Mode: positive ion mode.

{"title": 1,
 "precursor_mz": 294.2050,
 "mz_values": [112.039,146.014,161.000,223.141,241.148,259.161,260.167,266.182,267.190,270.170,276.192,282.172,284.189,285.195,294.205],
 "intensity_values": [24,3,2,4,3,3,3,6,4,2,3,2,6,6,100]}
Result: [M+Na]+ of C15H29NO3; probably N-Dodecanoyl-N-methylglycine, CCCCCCCCCCCC(=O)N(C)CC(=O)O or a near isomer. Retention time: 375 s.

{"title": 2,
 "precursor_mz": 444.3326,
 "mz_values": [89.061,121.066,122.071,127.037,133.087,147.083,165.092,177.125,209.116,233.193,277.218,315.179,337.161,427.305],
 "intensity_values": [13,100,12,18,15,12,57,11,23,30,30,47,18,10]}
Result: Likely CC(C)(C)CC(C)(C)c1ccc(OCCOCCOCCOCCOCCO)cc1 (C24H42O6, [M+NH4]+). A better scan would help confirm this. Retention time: 406 s.
Structure candidates for C24H42O6 [M+NH4]+, most likely first: CC(C)(C)CC(C)(C)c1ccc(OCCOCCOCCOCCOCCO)cc1 0.72; none of these 0.28
Peak assignments: m/z 233.193 C16H25O+ (*CCOc1ccc(C(C)(C)CC(C)(C)C)cc1); m/z 165.092 C10H13O2+; m/z 121.066 C8H9O+

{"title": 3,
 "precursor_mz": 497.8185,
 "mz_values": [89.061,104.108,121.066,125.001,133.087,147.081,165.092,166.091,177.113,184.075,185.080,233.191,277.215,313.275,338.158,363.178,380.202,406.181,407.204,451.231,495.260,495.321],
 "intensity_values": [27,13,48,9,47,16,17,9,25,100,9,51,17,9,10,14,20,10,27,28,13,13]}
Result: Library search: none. No formula scored well. Low-mass fragments fit 104.108 C5H14NO+, 89.061 C4H9O2+. Commonly read as 89.061 (polyethylene glycol unit), though other structures fit. Retention time: 393 s.

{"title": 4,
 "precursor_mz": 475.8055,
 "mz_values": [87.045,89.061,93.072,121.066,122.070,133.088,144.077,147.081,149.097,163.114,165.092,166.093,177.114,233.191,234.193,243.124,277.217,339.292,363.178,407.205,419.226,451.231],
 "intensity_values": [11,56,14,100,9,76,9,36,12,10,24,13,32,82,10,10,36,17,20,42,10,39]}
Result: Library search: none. No formula scored well. Low-mass fragments fit 163.114 C11H15O+, 144.077 C5H10N3O2+, 133.088 C6H13O3+, 89.061 C4H9O2+, 87.045 C4H7O2+. Commonly read as 133.088 (polyethylene glycol unit), 89.061 (polyethylene glycol unit), though other structures fit. Retention time: 393 s.

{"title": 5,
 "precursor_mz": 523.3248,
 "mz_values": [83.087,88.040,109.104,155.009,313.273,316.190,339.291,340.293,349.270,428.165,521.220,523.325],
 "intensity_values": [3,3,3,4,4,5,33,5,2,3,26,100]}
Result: Composition C27H48NaO8+; not identified further. This ion alone may not settle the call. Retention time: 387 s.

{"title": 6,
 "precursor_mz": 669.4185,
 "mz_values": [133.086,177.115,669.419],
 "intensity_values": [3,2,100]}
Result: Ion C34H62NaO11+, likely [M+Na]+ of C34H62O11; structure open. This ion alone may not settle the call. Retention time: 410 s.
Peak assignments: m/z 669.419 C34H62NaO11+ precursor; m/z 177.115 C8H17O4+; m/z 133.086 C6H13O3+

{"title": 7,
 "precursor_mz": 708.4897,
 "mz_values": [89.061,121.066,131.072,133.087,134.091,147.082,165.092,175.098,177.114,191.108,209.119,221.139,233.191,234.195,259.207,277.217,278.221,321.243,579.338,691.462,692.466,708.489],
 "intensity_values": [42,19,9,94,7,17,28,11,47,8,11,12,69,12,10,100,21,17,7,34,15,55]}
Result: Ion C36H70NO12+, likely [M+NH4]+ of C36H66O12; structure open. Retention time: 396 s.
Structure candidates for C36H66O12 [M+NH4]+, most likely first: Octoxynol-11, CC(C)(C)CC(C)(C)c1ccc(OCCOCCOCCOCCOCCOCCOCCOCCOCCOCCOCCO)cc1 0.41; CCCCCCCCc1ccc(OCCOCCOCCOCCOCCOCCOCCOCCOCCOCCOCCO)cc1 0.20; none of these 0.39
Peak assignments: m/z 708.489 C36H70NO12+ precursor; m/z 579.338 C28H51O12+; m/z 321.243 C20H33O3+; m/z 277.217 C18H29O2+; m/z 259.207 C18H27O+; m/z 233.191 C16H25O+; m/z 221.139 C10H21O5+; m/z 209.119 C12H17O3+; m/z 191.108 C12H15O2+; m/z 177.114 C8H17O4+; m/z 175.098 C8H15O4+; m/z 165.092 C10H13O2+; m/z 147.082 C10H11O+; m/z 133.087 C6H13O3+; m/z 131.072 C6H11O3+; m/z 121.066 C8H9O+; m/z 89.061 C4H9O2+

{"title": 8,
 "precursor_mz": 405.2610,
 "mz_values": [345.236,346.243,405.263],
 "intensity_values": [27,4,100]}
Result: Tentative composition C22H38NaO5+. A better scan would help confirm this. Retention time: 429 s.

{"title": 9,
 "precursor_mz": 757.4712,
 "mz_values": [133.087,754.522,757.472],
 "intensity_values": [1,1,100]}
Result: [M+Na]+ of C38H70O13; a weak lead is CC(C)(C)CC(C)(C)c1ccc(OCCOCCOCCOCCOCCOCCOCCOCCOCCOCCOCCOCCO)cc1 or something close to it. This ion alone may not settle the call. Retention time: 395 s.
Peak assignments: m/z 757.472 C38H70NaO13+ precursor; m/z 133.087 C6H13O3+

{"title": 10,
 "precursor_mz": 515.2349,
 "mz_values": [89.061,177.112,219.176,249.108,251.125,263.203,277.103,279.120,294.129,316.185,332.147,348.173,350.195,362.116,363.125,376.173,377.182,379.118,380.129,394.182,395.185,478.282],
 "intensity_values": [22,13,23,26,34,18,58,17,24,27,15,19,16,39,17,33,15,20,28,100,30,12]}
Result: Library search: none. No formula scored well. Low-mass fragments fit 89.061 C4H9O2+. Commonly read as 89.061 (polyethylene glycol unit), though other structures fit. Retention time: 382 s.

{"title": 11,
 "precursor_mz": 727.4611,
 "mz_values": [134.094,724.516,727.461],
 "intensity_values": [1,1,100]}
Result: Tentatively CCCCCCCCCc1ccc(OCCOCCOCCOCCOCCOCCOCCOCCOCCOCCOCCO)cc1 (C37H68O12, [M+Na]+). A better scan would help confirm this. Retention time: 417 s.
Structure candidates for C37H68O12 [M+Na]+, most likely first: CCCCCCCCCc1ccc(OCCOCCOCCOCCOCCOCCOCCOCCOCCOCCOCCO)cc1 0.51; none of these 0.49

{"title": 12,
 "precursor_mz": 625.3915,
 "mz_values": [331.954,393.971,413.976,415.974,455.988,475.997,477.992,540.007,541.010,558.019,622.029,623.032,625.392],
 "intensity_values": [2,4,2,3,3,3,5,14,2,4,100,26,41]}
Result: Composition C32H58NaO10+; not identified further. This ion alone may not settle the call. Some main peaks are unassigned, so the spectrum may be mixed. Retention time: 407 s.

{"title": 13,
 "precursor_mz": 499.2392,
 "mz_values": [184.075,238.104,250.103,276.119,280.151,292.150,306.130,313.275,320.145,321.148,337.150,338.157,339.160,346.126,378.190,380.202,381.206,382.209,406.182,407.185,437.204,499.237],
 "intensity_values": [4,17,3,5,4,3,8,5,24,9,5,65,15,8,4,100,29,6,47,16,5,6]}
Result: Likely CC(C)c1c(C(=O)Nc2ccccc2)c(-c2ccccc2)c(-c2ccc(F)cc2)n1CCCCC(=O)O (C31H31FN2O3, [M+H]+). Retention time: 388 s.
Structure candidates for C31H31FN2O3 [M+H]+, most likely first: CC(C)c1c(C(=O)Nc2ccccc2)c(-c2ccccc2)c(-c2ccc(F)cc2)n1CCCCC(=O)O 0.74; none of these 0.26
Peak assignments: m/z 499.237 C31H32FN2O3+ precursor; m/z 437.204 C29H26FN2O+; m/z 346.126 C22H17FNO2+; m/z 280.151 C19H19FN+; m/z 276.119 C19H15FN+; m/z 238.104 C16H13FN+

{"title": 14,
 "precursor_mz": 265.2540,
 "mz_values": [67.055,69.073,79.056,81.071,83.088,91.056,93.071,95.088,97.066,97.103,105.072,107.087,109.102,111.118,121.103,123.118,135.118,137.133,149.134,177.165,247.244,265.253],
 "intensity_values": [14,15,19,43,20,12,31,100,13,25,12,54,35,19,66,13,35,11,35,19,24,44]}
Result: Composition C18H33O+; not identified further. Retention time: 422 s.
Peak assignments: m/z 265.253 C18H33O+ precursor; m/z 247.244 C18H31+; m/z 177.165 C13H21+; m/z 149.134 C11H17+; m/z 137.133 C10H17+; m/z 135.118 C10H15+; m/z 123.118 C9H15+; m/z 121.103 C9H13+; m/z 111.118 C8H15+; m/z 109.102 C8H13+; m/z 107.087 C8H11+; m/z 105.072 C8H9+; m/z 97.103 C7H13+; m/z 97.066 C6H9O+; m/z 93.071 C7H9+; m/z 91.056 C7H7+; m/z 81.071 C6H9+; m/z 67.055 C5H7+

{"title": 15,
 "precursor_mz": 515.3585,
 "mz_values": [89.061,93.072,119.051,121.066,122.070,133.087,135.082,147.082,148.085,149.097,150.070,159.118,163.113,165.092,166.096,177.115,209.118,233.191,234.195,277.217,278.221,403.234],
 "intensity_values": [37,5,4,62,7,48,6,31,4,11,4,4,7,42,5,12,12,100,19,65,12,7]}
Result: Tentatively CC(C)(C)CC(C)(C)c1ccc(OCCOCCOCCOCCOCCOCCOCCO)cc1 (C28H50O8, [M+H]+). Likely class: Benzene and substituted derivatives. Retention time: 399 s.
Structure candidates for C28H50O8 [M+H]+, most likely first: CC(C)(C)CC(C)(C)c1ccc(OCCOCCOCCOCCOCCOCCOCCO)cc1 0.65; CCCCCCCCc1ccc(OCCOCCOCCOCCOCCOCCOCCO)cc1 0.03; none of these 0.32
Peak assignments: m/z 403.234 C20H35O8+; m/z 277.217 C18H29O2+; m/z 233.191 C16H25O+; m/z 209.118 C12H17O3+; m/z 165.092 C10H13O2+; m/z 163.113 C11H15O+; m/z 159.118 C12H15+; m/z 149.097 C10H13O+; m/z 147.082 C10H11O+; m/z 135.082 C9H11O+; m/z 121.066 C8H9O+; m/z 93.072 C7H9+

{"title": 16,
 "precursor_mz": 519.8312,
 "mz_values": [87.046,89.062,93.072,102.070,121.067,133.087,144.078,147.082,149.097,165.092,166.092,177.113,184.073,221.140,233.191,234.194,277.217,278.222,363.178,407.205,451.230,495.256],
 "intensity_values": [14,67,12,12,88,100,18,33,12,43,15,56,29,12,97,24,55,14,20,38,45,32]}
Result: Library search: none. No formula scored well. Low-mass fragments fit 121.067 C8H9O+, 87.046 C4H7O2+. Retention time: 394 s.

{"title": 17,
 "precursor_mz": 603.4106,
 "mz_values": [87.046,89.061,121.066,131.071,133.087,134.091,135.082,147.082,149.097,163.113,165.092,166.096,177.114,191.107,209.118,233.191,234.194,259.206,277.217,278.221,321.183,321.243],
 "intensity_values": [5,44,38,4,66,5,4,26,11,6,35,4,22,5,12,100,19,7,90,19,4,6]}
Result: Tentatively Igepal CA, CC(C)(C)CC(C)(C)c1ccc(OCCOCCOCCOCCOCCOCCOCCOCCOCCO)cc1 (C32H58O10, [M+H]+). Likely class: Benzene and substituted derivatives. Retention time: 397 s.
Structure candidates for C32H58O10 [M+H]+, most likely first: Igepal CA, CC(C)(C)CC(C)(C)c1ccc(OCCOCCOCCOCCOCCOCCOCCOCCOCCO)cc1 0.54; none of these 0.46
Peak assignments: m/z 321.243 C20H33O3+; m/z 277.217 C18H29O2+; m/z 259.206 C18H27O+; m/z 233.191 C16H25O+; m/z 209.118 C12H17O3+; m/z 191.107 C12H15O2+; m/z 177.114 C8H17O4+; m/z 165.092 C10H13O2+; m/z 163.113 C11H15O+; m/z 149.097 C10H13O+; m/z 147.082 C10H11O+; m/z 135.082 C9H11O+; m/z 133.087 C6H13O3+; m/z 121.066 C8H9O+; m/z 89.061 C4H9O2+; m/z 87.046 C4H7O2+

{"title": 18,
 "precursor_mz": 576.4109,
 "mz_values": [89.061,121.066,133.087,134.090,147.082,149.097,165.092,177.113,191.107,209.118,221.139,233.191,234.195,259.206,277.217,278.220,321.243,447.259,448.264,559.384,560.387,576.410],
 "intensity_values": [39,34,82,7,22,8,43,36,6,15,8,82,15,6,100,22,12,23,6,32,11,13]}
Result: Tentatively Anapoe-X-114, CC(C)(C)CC(C)(C)c1ccc(OCCOCCOCCOCCOCCOCCOCCOCCO)cc1 (C30H54O9, [M+NH4]+). Retention time: 401 s.
Structure candidates for C30H54O9 [M+NH4]+, most likely first: Anapoe-X-114, CC(C)(C)CC(C)(C)c1ccc(OCCOCCOCCOCCOCCOCCOCCOCCO)cc1 0.59; none of these 0.41
Peak assignments: m/z 576.410 C30H58NO9+ precursor; m/z 559.384 C30H55O9+; m/z 447.259 C22H39O9+; m/z 277.217 C18H29O2+; m/z 259.206 C18H27O+; m/z 233.191 C16H25O+; m/z 221.139 C10H21O5+; m/z 209.118 C12H17O3+; m/z 191.107 C12H15O2+; m/z 177.113 C8H17O4+; m/z 165.092 C10H13O2+; m/z 149.097 C10H13O+; m/z 147.082 C10H11O+; m/z 133.087 C6H13O3+; m/z 121.066 C8H9O+; m/z 89.061 C4H9O2+

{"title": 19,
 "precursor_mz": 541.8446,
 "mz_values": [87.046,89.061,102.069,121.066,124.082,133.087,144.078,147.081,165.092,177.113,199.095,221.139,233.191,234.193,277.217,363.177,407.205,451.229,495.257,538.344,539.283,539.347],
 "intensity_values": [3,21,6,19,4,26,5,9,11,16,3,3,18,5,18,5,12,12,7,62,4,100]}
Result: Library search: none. No formula scored well. Low-mass fragments fit 121.066 C8H9O+, 89.061 C4H9O2+. Commonly read as 89.061 (polyethylene glycol unit), though other structures fit. Retention time: 394 s.

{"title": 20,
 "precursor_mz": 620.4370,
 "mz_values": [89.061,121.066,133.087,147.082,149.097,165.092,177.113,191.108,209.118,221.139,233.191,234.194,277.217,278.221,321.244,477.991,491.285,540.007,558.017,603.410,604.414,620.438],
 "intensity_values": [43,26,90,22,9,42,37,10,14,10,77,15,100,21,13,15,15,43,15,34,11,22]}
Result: [M+NH4]+ of C32H58O10; a weak lead is CCCCCCCCc1ccc(OCCOCCOCCOCCOCCOCCOCCOCCOCCO)cc1 or something close to it. Likely class: Benzene and substituted derivatives. Retention time: 402 s.
Structure candidates for C32H58O10 [M+NH4]+, most likely first: Igepal CA, CC(C)(C)CC(C)(C)c1ccc(OCCOCCOCCOCCOCCOCCOCCOCCOCCO)cc1 0.30; CCCCCCCCc1ccc(OCCOCCOCCOCCOCCOCCOCCOCCOCCO)cc1 0.14; none of these 0.56
Peak assignments: m/z 620.438 C32H62NO10+ precursor; m/z 491.285 C24H43O10+; m/z 321.244 C20H33O3+; m/z 277.217 C18H29O2+; m/z 233.191 C16H25O+; m/z 221.139 C10H21O5+; m/z 209.118 C12H17O3+; m/z 191.108 C12H15O2+; m/z 177.113 C8H17O4+; m/z 165.092 C10H13O2+; m/z 149.097 C10H13O+; m/z 147.082 C10H11O+; m/z 133.087 C6H13O3+; m/z 121.066 C8H9O+; m/z 89.061 C4H9O2+

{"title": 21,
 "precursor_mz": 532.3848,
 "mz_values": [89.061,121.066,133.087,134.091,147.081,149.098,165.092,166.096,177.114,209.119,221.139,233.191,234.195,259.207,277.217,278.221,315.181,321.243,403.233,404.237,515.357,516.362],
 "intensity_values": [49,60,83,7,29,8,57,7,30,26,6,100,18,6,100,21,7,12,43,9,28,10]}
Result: Likely CC(C)(C)CC(C)(C)c1ccc(OCCOCCOCCOCCOCCOCCOCCO)cc1 (C28H50O8, [M+NH4]+). Retention time: 401 s.
Structure candidates for C28H50O8 [M+NH4]+, most likely first: CC(C)(C)CC(C)(C)c1ccc(OCCOCCOCCOCCOCCOCCOCCO)cc1 0.76; none of these 0.24
Peak assignments: m/z 403.233 C20H35O8+ (*c1ccc(OCCOCCOCCOCCOCCOCCOCCO)cc1); m/z 315.181 C16H27O6+; m/z 277.217 C18H29O2+ (*CCOCCOc1ccc(C(C)(C)CC(C)(C)C)cc1); m/z 259.207 C18H27O+; m/z 233.191 C16H25O+ (*CCOc1ccc(C(C)(C)CC(C)(C)C)cc1); m/z 209.119 C12H17O3+; m/z 165.092 C10H13O2+; m/z 149.098 C10H13O+; m/z 147.081 C10H11O+; m/z 121.066 C8H9O+

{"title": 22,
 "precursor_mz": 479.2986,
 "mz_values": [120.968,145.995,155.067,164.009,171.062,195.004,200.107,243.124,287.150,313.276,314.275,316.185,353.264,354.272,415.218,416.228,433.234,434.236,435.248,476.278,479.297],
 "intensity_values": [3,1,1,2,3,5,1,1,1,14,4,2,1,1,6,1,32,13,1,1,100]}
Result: Composition C25H44NaO7+; not identified further. This ion alone may not settle the call. Retention time: 384 s.

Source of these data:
Organism: Homo sapiens
MS platform: maXis
Study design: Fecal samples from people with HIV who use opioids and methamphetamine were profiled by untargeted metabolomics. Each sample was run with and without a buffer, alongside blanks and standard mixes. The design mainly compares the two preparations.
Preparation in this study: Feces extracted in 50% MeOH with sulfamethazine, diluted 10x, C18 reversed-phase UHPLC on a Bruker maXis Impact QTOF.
Run details: material: feces; clinical group: HIV infection with opioid and methamphetamine addiction; extract: 50% methanol; method: C18 RP-UHPLC, Bruker maXis Impact; treatment: with buffer
Title: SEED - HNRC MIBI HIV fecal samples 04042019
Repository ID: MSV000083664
